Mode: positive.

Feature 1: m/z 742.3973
742.3964 : 567 precursor, 643.3315 : 193 C31H45N7O8+•, 642.3437 : 158, 595.3447 : 145, 527.2814 : 141, 497.2773 : 131, 496.2764 : 430, 473.2428 : 261, 472.2393 : 999, 468.2803 : 187, 397.2078 : 322, 383.1920 : 392, 369.2123 : 150 C17H29N4O5+, 355.1608 : 185, 332.1646 : 145, 331.1612 : 673, 284.1238 : 428, 226.1182 : 563 C10H16N3O3+, 213.1593 : 105 C11H21N2O2+, 198.1237 : 105 C9H16N3O2+, 197.1276 : 203 C10H17N2O2+, 169.1330 : 193 C9H17N2O+
Assignment: [M+H]+ of C33H55N7O12; a weak lead is CCC(C)C(NC(=O)C(CCC(=O)O)NC(=O)CNC(=O)C1CCCN1C(=O)C(N)C(C)C)C(=O)NC(C(=O)NC(CCC(=O)O)C(=O)O)C(C)C or something close to it. Retention time: 4.2 min.
Candidates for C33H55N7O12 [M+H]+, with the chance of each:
  CCC(C)C(NC(=O)C(CCC(=O)O)NC(=O)CNC(=O)C1CCCN1C(=O)C(N)C(C)C)C(=O)NC(C(=O)NC(CCC(=O)O)C(=O)O)C(C)C, p=0.26
  not listed, p=0.74

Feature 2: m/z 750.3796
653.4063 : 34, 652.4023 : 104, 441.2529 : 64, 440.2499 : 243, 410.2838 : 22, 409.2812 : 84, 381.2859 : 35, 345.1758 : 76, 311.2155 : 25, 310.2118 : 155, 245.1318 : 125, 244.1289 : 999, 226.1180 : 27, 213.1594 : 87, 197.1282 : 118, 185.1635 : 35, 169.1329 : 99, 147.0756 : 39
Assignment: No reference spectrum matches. No formula scored well. Neutral losses: H3PO4 to 652.4023. Low-mass fragments fit 169.1329 C9H17N2O+. Retention time: 4.3 min.

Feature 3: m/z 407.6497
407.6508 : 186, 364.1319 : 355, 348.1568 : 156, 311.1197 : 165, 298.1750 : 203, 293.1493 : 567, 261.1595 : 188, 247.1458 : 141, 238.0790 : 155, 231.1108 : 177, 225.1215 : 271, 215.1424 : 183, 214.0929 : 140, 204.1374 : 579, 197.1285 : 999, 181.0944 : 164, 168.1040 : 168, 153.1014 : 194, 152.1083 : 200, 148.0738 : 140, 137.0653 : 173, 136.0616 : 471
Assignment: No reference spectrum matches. No formula scored well. Low-mass fragments fit 153.1014 C8H13N2O+. Retention time: 5.7 min.

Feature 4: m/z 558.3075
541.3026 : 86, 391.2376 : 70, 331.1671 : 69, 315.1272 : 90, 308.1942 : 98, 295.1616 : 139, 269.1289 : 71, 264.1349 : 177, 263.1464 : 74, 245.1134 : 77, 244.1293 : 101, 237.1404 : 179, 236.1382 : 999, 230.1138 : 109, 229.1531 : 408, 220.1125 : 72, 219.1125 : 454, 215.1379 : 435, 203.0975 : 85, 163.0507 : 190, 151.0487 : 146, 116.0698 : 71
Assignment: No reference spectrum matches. No formula scored well. Low-mass fragments fit 116.0698 C5H10NO2+. Retention time: 6.1 min.

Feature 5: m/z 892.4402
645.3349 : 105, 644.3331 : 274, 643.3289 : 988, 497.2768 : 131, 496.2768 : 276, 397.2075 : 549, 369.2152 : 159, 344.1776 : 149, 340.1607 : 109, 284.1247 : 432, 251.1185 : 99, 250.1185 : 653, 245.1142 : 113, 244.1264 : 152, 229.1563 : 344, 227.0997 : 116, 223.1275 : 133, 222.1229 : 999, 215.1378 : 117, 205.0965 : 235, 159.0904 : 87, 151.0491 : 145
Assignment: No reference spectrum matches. No formula scored well. Low-mass fragments fit 159.0904 C10H11N2+. Retention time: 6.3 min.

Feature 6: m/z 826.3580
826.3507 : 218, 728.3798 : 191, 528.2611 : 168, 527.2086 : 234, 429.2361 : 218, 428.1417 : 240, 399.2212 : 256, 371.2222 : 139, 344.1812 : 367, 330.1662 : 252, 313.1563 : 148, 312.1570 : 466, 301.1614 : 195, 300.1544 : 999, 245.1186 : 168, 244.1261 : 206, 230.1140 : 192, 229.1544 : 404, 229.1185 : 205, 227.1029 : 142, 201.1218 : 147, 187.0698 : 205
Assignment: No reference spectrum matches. No formula scored well. Neutral losses: H3PO4 to 728.3798. Retention time: 6.5 min.

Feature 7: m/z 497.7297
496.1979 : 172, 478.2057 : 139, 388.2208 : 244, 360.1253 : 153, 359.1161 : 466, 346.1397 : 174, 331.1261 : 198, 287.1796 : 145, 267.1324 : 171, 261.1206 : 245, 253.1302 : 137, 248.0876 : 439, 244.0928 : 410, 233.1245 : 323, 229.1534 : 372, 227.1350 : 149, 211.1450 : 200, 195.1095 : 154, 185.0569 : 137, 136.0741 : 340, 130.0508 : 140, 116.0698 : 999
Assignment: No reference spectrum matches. No formula scored well. Low-mass fragments fit 116.0698 C5H10NO2+. Retention time: 6.8 min.

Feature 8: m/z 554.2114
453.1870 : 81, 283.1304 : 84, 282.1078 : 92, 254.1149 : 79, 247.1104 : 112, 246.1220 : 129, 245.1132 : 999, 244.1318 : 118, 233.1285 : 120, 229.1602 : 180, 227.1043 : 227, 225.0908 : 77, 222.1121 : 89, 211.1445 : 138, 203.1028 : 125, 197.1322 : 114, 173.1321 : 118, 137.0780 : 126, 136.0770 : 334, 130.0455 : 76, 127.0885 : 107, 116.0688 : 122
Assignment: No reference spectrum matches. No formula scored well. Low-mass fragments fit 173.1321 C13H17+. Retention time: 7.1 min.

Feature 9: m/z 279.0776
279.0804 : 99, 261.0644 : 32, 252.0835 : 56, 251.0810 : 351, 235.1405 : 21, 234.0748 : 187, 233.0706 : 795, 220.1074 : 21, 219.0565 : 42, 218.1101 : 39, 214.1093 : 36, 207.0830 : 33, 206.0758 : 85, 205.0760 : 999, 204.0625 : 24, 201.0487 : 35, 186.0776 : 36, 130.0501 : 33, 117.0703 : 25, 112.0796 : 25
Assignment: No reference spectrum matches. Candidate ion formulas, none certain: C14H16O4P+, score 0.86. The first would be C14H15O4P as [M+H]+. Neutral losses: CO to 251.0810, CH2O2 to 233.0706, C2H2O3 to 205.0760. Retention time: 7.1 min.

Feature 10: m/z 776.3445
574.2514 : 86 C32H36N3O7+, 546.2541 : 82, 438.1900 : 139, 437.1933 : 333 C26H29O6+, 412.1934 : 71, 411.1860 : 685, 384.1906 : 50, 383.1908 : 273, 366.1666 : 224 C18H20N7O2+, 365.1851 : 50 C22H25N2O3+, 340.1499 : 72, 244.1262 : 122 C8H16N6O3+•, 230.1119 : 65 C9H16N3O4+, 229.1546 : 116 C11H21N2O3+, 225.1251 : 214 C14H15N3+•, 211.1470 : 60 C16H19+, 204.1062 : 101, 203.1020 : 999 C8H15N2O4+, 197.1281 : 188 C10H17N2O2+, 159.0766 : 154 C6H11N2O3+, 137.0823 : 53 C6H9N4+, 136.0743 : 259 C8H10NO+
Assignment: C35H50N7O13+; most likely C35H49N7O13 as [M+H]+. No structure assigned. Class: Polypeptides. Retention time: 7.6 min.

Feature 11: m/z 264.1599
237.0860 : 58, 209.1122 : 44, 208.0326 : 46, 188.0674 : 31, 180.0411 : 145, 177.0702 : 41, 174.1103 : 120, 173.0664 : 42, 171.0608 : 57, 170.0626 : 66, 166.0857 : 108 C9H12NO2+, 159.0898 : 32, 156.8903 : 40, 146.0529 : 38, 133.0576 : 43, 130.0665 : 42, 124.0734 : 51, 121.0839 : 131, 120.0811 : 999 C8H10N+, 119.0485 : 55 C8H7O+, 104.0548 : 36, 103.0545 : 78 C8H7+
Assignment: C15H22NO3+; most likely C15H21NO3 as [M+H]+. No structure assigned. This scan alone may not settle the call. Retention time: 7.6 min.

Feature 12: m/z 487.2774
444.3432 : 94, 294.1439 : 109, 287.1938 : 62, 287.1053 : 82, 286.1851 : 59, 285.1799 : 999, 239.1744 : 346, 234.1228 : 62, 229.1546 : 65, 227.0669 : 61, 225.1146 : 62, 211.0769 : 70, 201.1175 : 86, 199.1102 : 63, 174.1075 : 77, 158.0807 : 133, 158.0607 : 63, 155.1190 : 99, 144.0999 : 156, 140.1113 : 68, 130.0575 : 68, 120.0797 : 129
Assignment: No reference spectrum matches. No formula scored well. Low-mass fragments fit 158.0807 C7H12NO3+, 120.0797 C8H10N+. Retention time: 8.1 min.

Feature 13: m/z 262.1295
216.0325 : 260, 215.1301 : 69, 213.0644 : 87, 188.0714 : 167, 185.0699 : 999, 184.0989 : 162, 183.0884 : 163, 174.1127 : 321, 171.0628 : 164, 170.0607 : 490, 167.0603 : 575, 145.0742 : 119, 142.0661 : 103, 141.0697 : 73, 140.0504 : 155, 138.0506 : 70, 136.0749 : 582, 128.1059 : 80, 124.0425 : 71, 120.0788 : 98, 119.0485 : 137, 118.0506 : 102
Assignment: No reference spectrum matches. Candidate ion formulas, none certain: C12H16N5O2+, score 0.15. Low-mass fragments fit 167.0603 C11H7N2+, 141.0697 C11H9+. Retention time: 8.2 min.

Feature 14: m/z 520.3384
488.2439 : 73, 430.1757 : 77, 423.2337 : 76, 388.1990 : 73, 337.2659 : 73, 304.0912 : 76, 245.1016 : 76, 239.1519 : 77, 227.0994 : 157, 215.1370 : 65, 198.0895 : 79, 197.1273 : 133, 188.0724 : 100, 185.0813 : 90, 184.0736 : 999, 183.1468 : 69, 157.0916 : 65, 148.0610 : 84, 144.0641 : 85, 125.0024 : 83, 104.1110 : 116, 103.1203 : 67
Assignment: The ion is C26H51NO7P+. Retention time: 8.3 min.

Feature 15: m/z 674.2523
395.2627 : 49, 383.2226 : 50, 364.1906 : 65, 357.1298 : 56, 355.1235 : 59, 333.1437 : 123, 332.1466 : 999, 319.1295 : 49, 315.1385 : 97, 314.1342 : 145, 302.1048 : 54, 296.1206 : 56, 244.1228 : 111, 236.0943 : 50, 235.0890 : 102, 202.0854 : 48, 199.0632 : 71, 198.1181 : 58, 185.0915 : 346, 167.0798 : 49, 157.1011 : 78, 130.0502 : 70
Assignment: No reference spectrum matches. Candidate ion formulas, none certain: C36H40N3O8S+, score 0.09. Low-mass fragments fit 157.1011 C12H13+. Retention time: 8.9 min.

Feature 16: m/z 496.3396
496.3398 : 114 precursor, 452.8788 : 53, 338.1490 : 54, 331.1629 : 51, 295.1777 : 63, 294.1698 : 74, 266.9876 : 49, 266.0467 : 50, 252.9489 : 172, 236.9532 : 76, 230.1282 : 55, 191.1109 : 49, 184.0719 : 999 C5H15NO4P+, 182.0463 : 96, 181.1350 : 50, 169.0491 : 58 C8H9O4+, 168.0648 : 54 C8H10NO3+, 167.0493 : 51 C12H7O+, 136.0771 : 64, 130.0472 : 56, 124.9985 : 60 C2H6O4P+, 120.0833 : 61
Assignment: Best ion formula, uncertain: C24H51NO7P+. Retention time: 9.0 min.

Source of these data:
Acquired on: maXis
Preparation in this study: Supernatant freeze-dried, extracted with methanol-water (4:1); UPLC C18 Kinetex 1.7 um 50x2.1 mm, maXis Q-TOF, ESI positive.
Medium: BHI broth, anaerobic
Run type: medium control
Extract: methanol-water (4:1)
Time: day 7
Data set: C.acnes and S.aureus BHI coculture
Tags: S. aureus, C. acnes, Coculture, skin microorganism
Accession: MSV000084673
